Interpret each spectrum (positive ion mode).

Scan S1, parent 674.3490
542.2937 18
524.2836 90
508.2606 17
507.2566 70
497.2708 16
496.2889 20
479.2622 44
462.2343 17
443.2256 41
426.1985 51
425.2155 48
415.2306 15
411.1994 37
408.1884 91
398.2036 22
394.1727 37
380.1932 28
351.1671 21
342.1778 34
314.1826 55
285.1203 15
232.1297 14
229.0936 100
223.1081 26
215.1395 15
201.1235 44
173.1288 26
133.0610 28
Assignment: Fragments with one fitting formula: 173.1288 C8H17N2O2+. Formula: undetermined. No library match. Elutes at 1.5 min.

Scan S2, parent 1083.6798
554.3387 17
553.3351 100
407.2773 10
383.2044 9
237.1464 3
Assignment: The ion is C56H100NaO18+. This ion alone may not settle the call. Much of the strong signal is not assigned to this ion. Elutes at 8.0 min.

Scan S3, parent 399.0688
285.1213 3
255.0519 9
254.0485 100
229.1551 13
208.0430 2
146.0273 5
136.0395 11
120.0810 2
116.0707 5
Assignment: Best ion formula, uncertain: C18H16NaO9+. This ion alone may not settle the call. Much of the strong signal is not assigned to this ion. Elutes at 3.0 min.

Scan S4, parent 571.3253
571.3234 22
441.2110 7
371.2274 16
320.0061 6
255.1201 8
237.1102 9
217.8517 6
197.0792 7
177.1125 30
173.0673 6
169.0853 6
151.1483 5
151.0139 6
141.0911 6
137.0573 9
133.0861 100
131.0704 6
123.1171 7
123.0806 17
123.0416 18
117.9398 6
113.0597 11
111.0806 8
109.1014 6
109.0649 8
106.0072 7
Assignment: [M+K]+ of C28H52O9; a weak lead is CCCCCCCCCC(CC(=O)OC(CCCCCCC)CC(=O)O)OC1OC(C)C(O)C(O)C1O or something close to it. This ion alone may not settle the call. Elutes at 8.1 min.
Assigned peaks: 109.0649: C7H9O+ | 109.1014: C8H13+ | 111.0806: C7H11O+ | 113.0597: C6H9O2+ | 123.0806: C8H11O+ | 123.1171: C9H15+ | 131.0704: C6H11O3+ | 133.0861: C6H13O3+ | 141.0911: C8H13O2+ | 151.1483: C11H19+ | 169.0853: C9H13O3+ | 177.1125: C8H17O4+ | 371.2274: C16H35O9+ | 571.3234: C28H52KO9+ precursor

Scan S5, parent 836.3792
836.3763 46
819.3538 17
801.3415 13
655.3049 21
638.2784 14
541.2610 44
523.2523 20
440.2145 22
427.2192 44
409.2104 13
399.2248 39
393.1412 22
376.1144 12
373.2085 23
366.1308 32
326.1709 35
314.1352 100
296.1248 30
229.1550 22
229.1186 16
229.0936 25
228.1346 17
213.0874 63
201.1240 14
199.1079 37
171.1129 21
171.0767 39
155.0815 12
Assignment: Precursor loses NH3 to 819.3538, H2O + NH3 to 801.3415. Fragments with one fitting formula: 171.1129 C8H15N2O2+, 171.0767 C7H11N2O3+, 155.0815 C7H11N2O2+. Formula: undetermined. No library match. Elutes at 2.4 min.

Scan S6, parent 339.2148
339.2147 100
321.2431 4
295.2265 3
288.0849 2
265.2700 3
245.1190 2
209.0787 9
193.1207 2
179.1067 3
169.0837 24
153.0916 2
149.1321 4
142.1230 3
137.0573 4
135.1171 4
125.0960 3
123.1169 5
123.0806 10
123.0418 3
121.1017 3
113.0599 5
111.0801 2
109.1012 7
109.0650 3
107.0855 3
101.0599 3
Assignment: Best ion formula, uncertain: C17H32NaO5+. This ion alone may not settle the call. Elutes at 7.3 min.
Assigned peaks: 101.0599: C5H9O2+ | 107.0855: C8H11+ | 109.0650: C7H9O+ | 109.1012: C8H13+ | 111.0801: C7H11O+ | 113.0599: C6H9O2+ | 121.1017: C9H13+ | 123.0418: C5H8NaO2+ | 123.0806: C8H11O+ | 123.1169: C9H15+ | 125.0960: C8H13O+ | 135.1171: C10H15+ | 137.0573: C6H10NaO2+ | 149.1321: C11H17+ | 153.0916: C9H13O2+ | 169.0837: C7H14NaO3+ | 179.1067: C11H15O2+ | 193.1207: C10H18NaO2+ | 209.0787: C9H14NaO4+ | 339.2147: C17H32NaO5+ precursor

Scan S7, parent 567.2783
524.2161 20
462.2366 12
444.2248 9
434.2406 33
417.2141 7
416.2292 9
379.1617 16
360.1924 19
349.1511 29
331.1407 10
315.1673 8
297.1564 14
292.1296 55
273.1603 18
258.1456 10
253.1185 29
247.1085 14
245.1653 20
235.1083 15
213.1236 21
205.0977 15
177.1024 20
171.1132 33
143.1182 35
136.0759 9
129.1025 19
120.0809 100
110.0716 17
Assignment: Fragments with one fitting formula: 171.1132 C8H15N2O2+, 143.1182 C7H15N2O+, 136.0759 C8H10NO+, 120.0809 C8H10N+, 110.0716 C5H8N3+. Possible markers: 120.0809 (phenylalanine immonium), 110.0716 (histidine immonium). Formula: undetermined. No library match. Elutes at 2.4 min.

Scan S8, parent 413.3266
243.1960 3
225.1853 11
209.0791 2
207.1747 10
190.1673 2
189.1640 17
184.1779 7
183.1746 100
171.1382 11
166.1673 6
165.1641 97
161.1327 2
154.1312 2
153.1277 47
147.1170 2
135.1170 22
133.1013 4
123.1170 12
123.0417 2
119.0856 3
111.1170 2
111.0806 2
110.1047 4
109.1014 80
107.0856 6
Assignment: Ion C24H45O5+, likely [M+H]+ of C24H44O5; structure open. Class: Fatty Acyls. Elutes at 8.2 min.
Assigned peaks: 107.0856: C8H11+ | 109.1014: C8H13+ | 123.1170: C9H15+ | 133.1013: C10H13+ | 135.1170: C10H15+ | 153.1277: C10H17O+ | 165.1641: C12H21+ | 171.1382: C10H19O2+ | 183.1746: C12H23O+ | 189.1640: C14H21+ | 207.1747: C14H23O+ | 225.1853: C14H25O2+

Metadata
Species: Pseudomonas sp. GM30
Acquired on: Q Exactive
Study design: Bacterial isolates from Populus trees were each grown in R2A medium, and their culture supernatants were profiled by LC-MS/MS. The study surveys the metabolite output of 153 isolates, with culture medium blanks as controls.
Sample: medium: R2A; strain: Pseudomonas sp. GM30; material: culture supernatant; extract: methanol-water (1:1); method: C18 reverse phase, positive mode, Q Exactive
Data set: Populus trees 153 microbial isolates
